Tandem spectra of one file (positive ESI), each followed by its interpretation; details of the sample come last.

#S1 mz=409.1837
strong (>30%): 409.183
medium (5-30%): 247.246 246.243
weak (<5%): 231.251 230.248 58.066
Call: Composition C19H30NaO8+; not identified further. Another ion of the same compound would help confirm this. Elutes at 4.5 min.

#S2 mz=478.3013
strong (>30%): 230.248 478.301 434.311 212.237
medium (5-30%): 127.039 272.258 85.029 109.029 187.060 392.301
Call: Tentative composition C23H44NO9+. This scan alone may not settle the call. Confidence 0.83. Elutes at 4.7 min.
Fragment ions: m/z 85.029 C4H5O2+ | m/z 109.029 C6H5O2+ | m/z 127.039 C6H7O3+ | m/z 187.060 C8H11O5+ | m/z 212.237 C14H30N+ | m/z 230.248 C14H32NO+ | m/z 272.258 C16H34NO2+ | m/z 392.301 C20H42NO6+ (C3H2O3 lost) | m/z 434.311 C22H44NO7+ (CO2 lost) | m/z 478.301 C23H44NO9+ precursor

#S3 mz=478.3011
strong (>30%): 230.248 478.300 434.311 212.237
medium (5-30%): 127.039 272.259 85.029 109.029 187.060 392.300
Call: Tentative composition C23H44NO9+. This scan alone may not settle the call. Confidence 0.77. Elutes at 4.7 min.
Fragment ions: m/z 85.029 C4H5O2+ | m/z 109.029 C6H5O2+ | m/z 127.039 C6H7O3+ | m/z 187.060 C8H11O5+ | m/z 212.237 C14H30N+ | m/z 230.248 C14H32NO+ | m/z 272.259 C16H34NO2+ | m/z 392.300 C20H42NO6+ (C3H2O3 lost) | m/z 434.311 C22H44NO7+ (CO2 lost) | m/z 478.300 C23H44NO9+ precursor

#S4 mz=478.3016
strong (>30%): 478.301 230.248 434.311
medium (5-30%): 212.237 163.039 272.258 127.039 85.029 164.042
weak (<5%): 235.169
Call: Tentative composition C23H44NO9+. This scan alone may not settle the call. Confidence 0.64. Elutes at 4.6 min.
Fragment ions: m/z 85.029 C4H5O2+ | m/z 127.039 C6H7O3+ | m/z 163.039 C9H7O3+ | m/z 212.237 C14H30N+ | m/z 230.248 C14H32NO+ | m/z 235.169 C15H23O2+ | m/z 272.258 C16H34NO2+ | m/z 434.311 C22H44NO7+ (CO2 lost) | m/z 478.301 C23H44NO9+ precursor

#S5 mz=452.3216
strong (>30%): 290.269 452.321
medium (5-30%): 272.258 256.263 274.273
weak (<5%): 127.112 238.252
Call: Likely formula C22H45NO8 ([M+H]+, ion C22H46NO8+). Confidence 0.70. Elutes at 4.1 min.
Fragment ions: m/z 256.263 C16H34NO+ | m/z 272.258 C16H34NO2+ | m/z 274.273 C16H36NO2+ | m/z 290.269 C16H36NO3+ | m/z 452.321 C22H46NO8+ precursor

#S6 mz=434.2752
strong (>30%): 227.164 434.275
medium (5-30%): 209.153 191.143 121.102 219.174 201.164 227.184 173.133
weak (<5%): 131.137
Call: Likely formula C21H36O8 ([M+NH4]+, ion C21H40NO8+). Confidence 0.78. Elutes at 4.4 min.
Fragment ions: m/z 121.102 C9H13+ | m/z 173.133 C13H17+ | m/z 191.143 C13H19O+ | m/z 201.164 C15H21+ | m/z 209.153 C13H21O2+ | m/z 219.174 C15H23O+ | m/z 227.164 C13H23O3+ | m/z 434.275 C21H40NO8+ precursor

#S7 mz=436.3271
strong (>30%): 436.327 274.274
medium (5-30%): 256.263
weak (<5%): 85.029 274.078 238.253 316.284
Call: A weak lead: HexSPB 16:0;O2, C22H45NO7, [M+H]+. Confidence 0.50. Elutes at 4.0 min.
Fragment ions: m/z 85.029 C4H5O2+ | m/z 256.263 C16H34NO+ | m/z 274.274 C16H36NO2+ | m/z 436.327 C22H46NO7+ precursor

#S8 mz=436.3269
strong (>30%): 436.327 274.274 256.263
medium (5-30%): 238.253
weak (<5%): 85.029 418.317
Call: A weak lead: HexSPB 16:0;O2, C22H45NO7, [M+H]+. Confidence 0.50. Elutes at 4.1 min.
Fragment ions: m/z 85.029 C4H5O2+ | m/z 238.253 C16H32N+ | m/z 256.263 C16H34NO+ | m/z 274.274 C16H36NO2+ | m/z 436.327 C22H46NO7+ precursor

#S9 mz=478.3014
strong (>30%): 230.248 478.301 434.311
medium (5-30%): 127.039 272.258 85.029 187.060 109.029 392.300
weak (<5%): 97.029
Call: Tentative composition C23H44NO9+. This scan alone may not settle the call. Confidence 0.79. Elutes at 4.8 min.
Fragment ions: m/z 85.029 C4H5O2+ | m/z 97.029 C5H5O2+ | m/z 109.029 C6H5O2+ | m/z 127.039 C6H7O3+ | m/z 187.060 C8H11O5+ | m/z 230.248 C14H32NO+ | m/z 272.258 C16H34NO2+ | m/z 392.300 C20H42NO6+ (C3H2O3 lost) | m/z 434.311 C22H44NO7+ (CO2 lost) | m/z 478.301 C23H44NO9+ precursor

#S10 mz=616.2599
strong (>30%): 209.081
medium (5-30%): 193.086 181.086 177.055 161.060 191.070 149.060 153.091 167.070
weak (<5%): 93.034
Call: [M+NH4]+ of C28H38O14; a weak lead is COc1cc(C=CCO)cc(OC)c1OC(CO)C(O)c1cc(OC)c(OC2OC(CO)C(O)C(O)C2O)c(OC)c1 or something close to it. Class: Lignan glycosides. Confidence 0.52. Elutes at 4.2 min.
Fragment ions: m/z 149.060 C9H9O2+ | m/z 153.091 C9H13O2+ | m/z 161.060 C10H9O2+ | m/z 167.070 C9H11O3+ | m/z 177.055 C10H9O3+ | m/z 181.086 C10H13O3+ | m/z 191.070 C11H11O3+ | m/z 193.086 C11H13O3+ | m/z 209.081 C11H13O4+
Structure candidates for C28H38O14 [M+NH4]+, most likely first: COc1cc(C=CCO)cc(OC)c1OC(CO)C(O)c1cc(OC)c(OC2OC(CO)C(O)C(O)C2O)c(OC)c1 0.11 | COc1cc(C(O)C(COC2OC(CO)C(O)C(O)C2O)Oc2c(OC)cc(C=CCO)cc2OC)cc(OC)c1O 0.09 | COc1cc(C(O)C(CO)Oc2c(OC)cc(C=CCOC3OC(CO)C(O)C(O)C3O)cc2OC)cc(OC)c1O 0.04 | COc1cc(C(O)C(COC2C(O)OC(CO)C(O)C2O)Oc2c(OC)cc(C=CCO)cc2OC)cc(OC)c1O 0.03 | none of these 0.73

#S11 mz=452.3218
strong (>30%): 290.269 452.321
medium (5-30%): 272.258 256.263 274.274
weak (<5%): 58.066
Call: Likely formula C22H45NO8 ([M+H]+, ion C22H46NO8+). Confidence 0.71. Elutes at 4.1 min.
Fragment ions: m/z 58.066 C3H8N+ | m/z 256.263 C16H34NO+ | m/z 272.258 C16H34NO2+ | m/z 274.274 C16H36NO2+ | m/z 290.269 C16H36NO3+ | m/z 452.321 C22H46NO8+ precursor

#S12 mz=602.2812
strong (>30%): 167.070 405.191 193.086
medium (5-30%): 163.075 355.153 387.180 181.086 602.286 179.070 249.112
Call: [M+NH4]+ of C28H40O13; a weak lead is COc1cc(CC(CO)C(COC2OC(CO)C(O)C(O)C2O)Cc2cc(OC)c(O)c(OC)c2)cc(OC)c1O or something close to it. Class: Lignan glycosides. Confidence 0.51. Elutes at 4.0 min.
Fragment ions: m/z 163.075 C10H11O2+ | m/z 167.070 C9H11O3+ | m/z 179.070 C10H11O3+ | m/z 181.086 C10H13O3+ | m/z 193.086 C11H13O3+ | m/z 249.112 C14H17O4+ | m/z 405.191 C22H29O7+ | m/z 602.286 C28H44NO13+ precursor
Structure candidates for C28H40O13 [M+NH4]+, most likely first: COc1cc(CC(CO)C(COC2OC(CO)C(O)C(O)C2O)Cc2cc(OC)c(O)c(OC)c2)cc(OC)c1O 0.23 | COCC(Cc1cc(OC)c(O)c(OC)c1)C(COC1OC(CO)C(O)C(O)C1O)Cc1cc(O)c(O)c(OC)c1 0.04 | COc1cc(CC(CO)C(CO)Cc2cc(OC)c(OC3OC(CO)C(O)C(O)C3O)c(OC)c2)cc(OC)c1O 0.03 | none of these 0.70

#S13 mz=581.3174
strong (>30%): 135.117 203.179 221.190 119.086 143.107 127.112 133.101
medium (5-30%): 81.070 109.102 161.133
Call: Likely formula C27H48O13 ([M+H]+, ion C27H49O13+). Confidence 0.86. Elutes at 4.5 min.
Fragment ions: m/z 81.070 C6H9+ | m/z 109.102 C8H13+ | m/z 119.086 C9H11+ | m/z 127.112 C8H15O+ | m/z 133.101 C10H13+ | m/z 135.117 C10H15+ | m/z 143.107 C8H15O2+ | m/z 161.133 C12H17+ | m/z 203.179 C15H23+ | m/z 221.190 C15H25O+

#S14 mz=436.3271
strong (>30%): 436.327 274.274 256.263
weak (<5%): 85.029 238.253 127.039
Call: A weak lead: HexSPB 16:0;O2, C22H45NO7, [M+H]+. Confidence 0.50. Elutes at 4.0 min.
Fragment ions: m/z 85.029 C4H5O2+ | m/z 238.253 C16H32N+ | m/z 256.263 C16H34NO+ | m/z 274.274 C16H36NO2+ | m/z 436.327 C22H46NO7+ precursor

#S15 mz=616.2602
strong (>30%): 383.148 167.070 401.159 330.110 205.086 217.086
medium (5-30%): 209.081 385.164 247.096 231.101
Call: Likely formula C28H38O14 ([M+NH4]+, ion C28H42NO14+). Class: Lignan glycosides. Confidence 0.98. Elutes at 4.0 min.
Fragment ions: m/z 167.070 C9H11O3+ | m/z 205.086 C12H13O3+ | m/z 209.081 C11H13O4+ | m/z 217.086 C13H13O3+ | m/z 231.101 C14H15O3+ | m/z 247.096 C14H15O4+ | m/z 330.110 C18H18O6+•

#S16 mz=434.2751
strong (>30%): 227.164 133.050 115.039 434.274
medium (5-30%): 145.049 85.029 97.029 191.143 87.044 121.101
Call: Likely formula C21H36O8 ([M+NH4]+, ion C21H40NO8+). This scan alone may not settle the call. Confidence 0.74. Elutes at 4.4 min.
Fragment ions: m/z 85.029 C4H5O2+ | m/z 87.044 C4H7O2+ | m/z 97.029 C5H5O2+ | m/z 115.039 C5H7O3+ | m/z 121.101 C9H13+ | m/z 133.050 C5H9O4+ | m/z 145.049 C6H9O4+ | m/z 191.143 C13H19O+ | m/z 227.164 C13H23O3+ | m/z 434.274 C21H40NO8+ precursor

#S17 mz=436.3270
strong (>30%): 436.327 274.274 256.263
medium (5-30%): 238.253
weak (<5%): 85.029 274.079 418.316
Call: A weak lead: HexSPB 16:0;O2, C22H45NO7, [M+H]+. Confidence 0.50. Elutes at 3.9 min.
Fragment ions: m/z 85.029 C4H5O2+ | m/z 238.253 C16H32N+ | m/z 256.263 C16H34NO+ | m/z 274.274 C16H36NO2+ | m/z 436.327 C22H46NO7+ precursor

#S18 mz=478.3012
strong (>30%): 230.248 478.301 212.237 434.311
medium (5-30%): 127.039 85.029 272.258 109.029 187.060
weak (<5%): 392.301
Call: Composition C23H44NO9+; not identified further. This scan alone may not settle the call. Confidence 0.96. Elutes at 4.7 min.
Fragment ions: m/z 85.029 C4H5O2+ | m/z 109.029 C6H5O2+ | m/z 127.039 C6H7O3+ | m/z 187.060 C8H11O5+ | m/z 212.237 C14H30N+ | m/z 230.248 C14H32NO+ | m/z 272.258 C16H34NO2+ | m/z 392.301 C20H42NO6+ (C3H2O3 lost) | m/z 434.311 C22H44NO7+ (CO2 lost) | m/z 478.301 C23H44NO9+ precursor

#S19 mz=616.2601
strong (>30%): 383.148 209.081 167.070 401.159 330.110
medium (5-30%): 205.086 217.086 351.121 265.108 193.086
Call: Composition C28H42NO14+; not identified further. Confidence 1.00. Elutes at 4.0 min.
Fragment ions: m/z 167.070 C9H11O3+ | m/z 193.086 C11H13O3+ | m/z 205.086 C12H13O3+ | m/z 209.081 C11H13O4+ | m/z 217.086 C13H13O3+ | m/z 265.108 C14H17O5+ | m/z 330.110 C18H18O6+•

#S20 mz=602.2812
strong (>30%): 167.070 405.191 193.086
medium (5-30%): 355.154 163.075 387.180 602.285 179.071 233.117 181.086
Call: [M+NH4]+ of C28H40O13; a weak lead is COc1cc(CC(CO)C(COC2OC(CO)C(O)C(O)C2O)Cc2cc(OC)c(O)c(OC)c2)cc(OC)c1O or something close to it. Class: Lignan glycosides. Confidence 0.51. Elutes at 4.2 min.
Fragment ions: m/z 163.075 C10H11O2+ | m/z 167.070 C9H11O3+ | m/z 179.071 C10H11O3+ | m/z 181.086 C10H13O3+ | m/z 193.086 C11H13O3+ | m/z 233.117 C14H17O3+ | m/z 405.191 C22H29O7+ | m/z 602.285 C28H44NO13+ precursor
Structure candidates for C28H40O13 [M+NH4]+, most likely first: COc1cc(CC(CO)C(COC2OC(CO)C(O)C(O)C2O)Cc2cc(OC)c(O)c(OC)c2)cc(OC)c1O 0.23 | COCC(Cc1cc(OC)c(O)c(OC)c1)C(COC1OC(CO)C(O)C(O)C1O)Cc1cc(O)c(O)c(OC)c1 0.04 | COc1cc(CC(CO)C(CO)Cc2cc(OC)c(OC3OC(CO)C(O)C(O)C3O)c(OC)c2)cc(OC)c1O 0.03 | none of these 0.70

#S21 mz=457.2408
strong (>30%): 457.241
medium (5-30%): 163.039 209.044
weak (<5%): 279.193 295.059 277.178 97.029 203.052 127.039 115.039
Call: Likely formula C21H38O9 ([M+Na]+, ion C21H38NaO9+). This scan alone may not settle the call. Confidence 0.87. Elutes at 4.3 min.
Fragment ions: m/z 97.029 C5H5O2+ | m/z 115.039 C5H7O3+ | m/z 127.039 C6H7O3+ | m/z 163.039 C9H7O3+ | m/z 203.052 C6H12NaO6+ | m/z 209.044 C10H9O5+ | m/z 277.178 C15H26NaO3+ | m/z 279.193 C15H28NaO3+ | m/z 457.241 C21H38NaO9+ precursor

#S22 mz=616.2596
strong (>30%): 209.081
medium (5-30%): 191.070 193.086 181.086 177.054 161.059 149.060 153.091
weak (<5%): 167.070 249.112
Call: [M+NH4]+ of C28H38O14; a weak lead is COc1cc(C=CCO)cc(OC)c1OC(CO)C(O)c1cc(OC)c(OC2OC(CO)C(O)C(O)C2O)c(OC)c1 or something close to it. Class: Lignan glycosides. Confidence 0.52. Elutes at 4.2 min.
Fragment ions: m/z 149.060 C9H9O2+ | m/z 153.091 C9H13O2+ | m/z 161.059 C10H9O2+ | m/z 177.054 C10H9O3+ | m/z 181.086 C10H13O3+ | m/z 191.070 C11H11O3+ | m/z 193.086 C11H13O3+ | m/z 209.081 C11H13O4+
Structure candidates for C28H38O14 [M+NH4]+, most likely first: COc1cc(C=CCO)cc(OC)c1OC(CO)C(O)c1cc(OC)c(OC2OC(CO)C(O)C(O)C2O)c(OC)c1 0.11 | COc1cc(C(O)C(COC2OC(CO)C(O)C(O)C2O)Oc2c(OC)cc(C=CCO)cc2OC)cc(OC)c1O 0.09 | COc1cc(C(O)C(CO)Oc2c(OC)cc(C=CCOC3OC(CO)C(O)C(O)C3O)cc2OC)cc(OC)c1O 0.04 | COc1cc(C(O)C(COC2C(O)OC(CO)C(O)C2O)Oc2c(OC)cc(C=CCO)cc2OC)cc(OC)c1O 0.03 | none of these 0.73

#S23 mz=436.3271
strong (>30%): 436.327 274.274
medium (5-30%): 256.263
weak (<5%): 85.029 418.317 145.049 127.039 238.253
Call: A weak lead: HexSPB 16:0;O2, C22H45NO7, [M+H]+. Confidence 0.50. Elutes at 4.1 min.
Fragment ions: m/z 85.029 C4H5O2+ | m/z 256.263 C16H34NO+ | m/z 274.274 C16H36NO2+ | m/z 418.317 C22H44NO6+ (H2O lost) | m/z 436.327 C22H46NO7+ precursor

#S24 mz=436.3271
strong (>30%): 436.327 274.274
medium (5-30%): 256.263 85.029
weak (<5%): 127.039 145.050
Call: A weak lead: HexSPB 16:0;O2, C22H45NO7, [M+H]+. Confidence 0.50. Elutes at 4.2 min.
Fragment ions: m/z 85.029 C4H5O2+ | m/z 256.263 C16H34NO+ | m/z 274.274 C16H36NO2+ | m/z 436.327 C22H46NO7+ precursor

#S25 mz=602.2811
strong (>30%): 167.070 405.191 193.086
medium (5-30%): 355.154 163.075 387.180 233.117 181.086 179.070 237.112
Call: [M+NH4]+ of C28H40O13; a weak lead is COc1cc(CC(CO)C(COC2OC(CO)C(O)C(O)C2O)Cc2cc(OC)c(O)c(OC)c2)cc(OC)c1O or something close to it. Class: Lignan glycosides. Confidence 0.51. Elutes at 4.2 min.
Fragment ions: m/z 163.075 C10H11O2+ | m/z 167.070 C9H11O3+ | m/z 179.070 C10H11O3+ | m/z 181.086 C10H13O3+ | m/z 193.086 C11H13O3+ | m/z 233.117 C14H17O3+ | m/z 237.112 C13H17O4+ | m/z 405.191 C22H29O7+
Structure candidates for C28H40O13 [M+NH4]+, most likely first: COc1cc(CC(CO)C(COC2OC(CO)C(O)C(O)C2O)Cc2cc(OC)c(O)c(OC)c2)cc(OC)c1O 0.23 | COCC(Cc1cc(OC)c(O)c(OC)c1)C(COC1OC(CO)C(O)C(O)C1O)Cc1cc(O)c(O)c(OC)c1 0.04 | COc1cc(CC(CO)C(CO)Cc2cc(OC)c(OC3OC(CO)C(O)C(O)C3O)c(OC)c2)cc(OC)c1O 0.03 | none of these 0.70

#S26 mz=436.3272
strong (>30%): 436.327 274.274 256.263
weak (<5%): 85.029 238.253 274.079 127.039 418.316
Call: A weak lead: HexSPB 16:0;O2, C22H45NO7, [M+H]+. Confidence 0.50. Elutes at 4.0 min.
Fragment ions: m/z 85.029 C4H5O2+ | m/z 238.253 C16H32N+ | m/z 256.263 C16H34NO+ | m/z 274.274 C16H36NO2+ | m/z 436.327 C22H46NO7+ precursor

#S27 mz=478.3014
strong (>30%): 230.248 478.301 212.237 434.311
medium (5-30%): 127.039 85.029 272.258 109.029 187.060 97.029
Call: Tentative composition C23H44NO9+. This scan alone may not settle the call. Confidence 0.80. Elutes at 4.7 min.
Fragment ions: m/z 85.029 C4H5O2+ | m/z 97.029 C5H5O2+ | m/z 109.029 C6H5O2+ | m/z 127.039 C6H7O3+ | m/z 187.060 C8H11O5+ | m/z 212.237 C14H30N+ | m/z 230.248 C14H32NO+ | m/z 272.258 C16H34NO2+ | m/z 434.311 C22H44NO7+ (CO2 lost) | m/z 478.301 C23H44NO9+ precursor

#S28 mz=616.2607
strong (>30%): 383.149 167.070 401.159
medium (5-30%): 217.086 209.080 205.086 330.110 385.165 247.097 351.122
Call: Likely formula C28H38O14 ([M+NH4]+, ion C28H42NO14+). Class: Lignan glycosides. Confidence 0.98. Elutes at 4.0 min.
Fragment ions: m/z 167.070 C9H11O3+ | m/z 205.086 C12H13O3+ | m/z 209.080 C11H13O4+ | m/z 217.086 C13H13O3+ | m/z 247.097 C14H15O4+ | m/z 330.110 C18H18O6+•

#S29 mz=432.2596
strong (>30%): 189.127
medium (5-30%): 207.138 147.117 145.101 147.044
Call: Likely formula C21H34O8 ([M+NH4]+, ion C21H38NO8+). This scan alone may not settle the call. Confidence 0.74. Elutes at 4.1 min.
Fragment ions: m/z 145.101 C11H13+ | m/z 147.044 C9H7O2+ | m/z 147.117 C11H15+ | m/z 189.127 C13H17O+ | m/z 207.138 C13H19O2+

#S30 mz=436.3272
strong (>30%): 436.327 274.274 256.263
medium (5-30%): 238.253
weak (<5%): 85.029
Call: A weak lead: HexSPB 16:0;O2, C22H45NO7, [M+H]+. Confidence 0.50. Elutes at 4.1 min.
Fragment ions: m/z 85.029 C4H5O2+ | m/z 238.253 C16H32N+ | m/z 256.263 C16H34NO+ | m/z 274.274 C16H36NO2+ | m/z 436.327 C22H46NO7+ precursor

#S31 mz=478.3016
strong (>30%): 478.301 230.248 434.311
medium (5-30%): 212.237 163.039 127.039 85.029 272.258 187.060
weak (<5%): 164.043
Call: Tentative composition C23H44NO9+. This scan alone may not settle the call. Confidence 0.70. Elutes at 4.6 min.
Fragment ions: m/z 85.029 C4H5O2+ | m/z 127.039 C6H7O3+ | m/z 163.039 C9H7O3+ | m/z 187.060 C8H11O5+ | m/z 212.237 C14H30N+ | m/z 230.248 C14H32NO+ | m/z 272.258 C16H34NO2+ | m/z 434.311 C22H44NO7+ (CO2 lost) | m/z 478.301 C23H44NO9+ precursor

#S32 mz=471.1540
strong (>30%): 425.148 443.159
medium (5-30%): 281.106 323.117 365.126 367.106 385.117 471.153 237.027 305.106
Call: Mass differences fit CO to 443.159, CH2O2 to 425.148. No confident formula. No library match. Elutes at 3.9 min.

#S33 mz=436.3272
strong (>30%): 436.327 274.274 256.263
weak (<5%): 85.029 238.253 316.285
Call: A weak lead: HexSPB 16:0;O2, C22H45NO7, [M+H]+. Confidence 0.50. Elutes at 4.1 min.
Fragment ions: m/z 85.029 C4H5O2+ | m/z 238.253 C16H32N+ | m/z 256.263 C16H34NO+ | m/z 274.274 C16H36NO2+ | m/z 436.327 C22H46NO7+ precursor

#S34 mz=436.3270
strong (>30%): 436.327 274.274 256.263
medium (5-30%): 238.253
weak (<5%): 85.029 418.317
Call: A weak lead: HexSPB 16:0;O2, C22H45NO7, [M+H]+. Confidence 0.50. Elutes at 3.9 min.
Fragment ions: m/z 85.029 C4H5O2+ | m/z 238.253 C16H32N+ | m/z 256.263 C16H34NO+ | m/z 274.274 C16H36NO2+ | m/z 436.327 C22H46NO7+ precursor

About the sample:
Species: Nematanthus
Mass spectrometer: Orbitrap Fusion
Study design: Survey of n-butanol extracts of many plant species and tissues (leaf, stem, flower) collected from a botanical garden, analysed by LC-MS/MS for plant peptides and metabolites. Each species and tissue is mostly a single extract, so the design does not support matched comparisons.
Sample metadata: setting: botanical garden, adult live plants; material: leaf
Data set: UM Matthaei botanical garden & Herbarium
Tags: Plant peptides
MassIVE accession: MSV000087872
